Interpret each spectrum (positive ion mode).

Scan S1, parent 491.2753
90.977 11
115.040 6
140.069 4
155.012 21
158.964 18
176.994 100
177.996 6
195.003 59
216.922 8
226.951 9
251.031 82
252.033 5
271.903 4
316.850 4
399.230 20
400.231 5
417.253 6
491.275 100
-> Tentatively the lipid LPG O-16:1 (C22H45O8P, [M+Na]+). Retention 10.0 min.
Peak assignments: m/z 491.275 C22H45NaO8P+ precursor | m/z 195.003 C3H9NaO6P+ | m/z 176.994 C3H7NaO5P+ | m/z 115.040 C5H7O3+

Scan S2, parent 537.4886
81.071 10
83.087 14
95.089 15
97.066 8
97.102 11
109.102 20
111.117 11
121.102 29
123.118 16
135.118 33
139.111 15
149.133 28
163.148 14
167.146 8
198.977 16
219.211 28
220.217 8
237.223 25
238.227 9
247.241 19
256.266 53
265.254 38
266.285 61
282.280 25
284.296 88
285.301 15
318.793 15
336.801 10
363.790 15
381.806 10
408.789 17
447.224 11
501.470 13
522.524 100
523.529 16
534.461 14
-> Precursor loses 2 H2O to 501.470. Fragments with one fitting formula: 149.133 C11H17+, 123.118 C9H15+, 111.117 C8H15+, 109.102 C8H13+, 97.102 C7H13+, 97.066 C6H9O+, 83.087 C6H11+, 81.071 C6H9+. Retention 10.0 min.

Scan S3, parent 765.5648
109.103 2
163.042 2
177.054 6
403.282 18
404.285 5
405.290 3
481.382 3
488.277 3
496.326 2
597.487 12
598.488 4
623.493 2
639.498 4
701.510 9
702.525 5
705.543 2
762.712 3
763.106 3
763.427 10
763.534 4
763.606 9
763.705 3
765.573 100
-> Precursor loses C2H4O2 to 705.543. Fragments with one fitting formula: 109.103 C8H13+. Retention 10.0 min.
